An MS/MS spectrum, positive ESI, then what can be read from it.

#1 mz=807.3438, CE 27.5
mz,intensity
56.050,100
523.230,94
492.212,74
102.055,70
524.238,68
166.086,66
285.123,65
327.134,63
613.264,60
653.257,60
Ion formula probably C41H51N4O13+. Confidence 0.58.
Ranked candidates for C41H50N4O13 [M+H]+: 0.14 C=CC1=C(C)C(Cc2[nH]c(C3c4[nH]c(Cc5[nH]c(C=O)c(C)c5CCOC5OC(CO)C(O)C(O)C5O)c(C)c4C(=O)C3C(=O)OC)c(CCC(=O)O)c2C)NC1=O; 0.86 none of these
Peak formulas, by exact mass: 653.257 C33H39N3O11+•; 524.238 C28H34N3O7+; 523.230 C25H35N2O10+; 492.212 C27H30N3O6+; 327.134 C18H19N2O4+; 285.123 C16H17N2O3+; 166.086 C9H12NO2+; 102.055 C4H8NO2+; 56.050 C3H6N+

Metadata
Species named by the depositors: Polygonatum cyrtonema
Mass spectrometer: Q Exactive
Title: Reference metabolome of Polygonatum cyrtonema, several tissues, redundant spectra removed
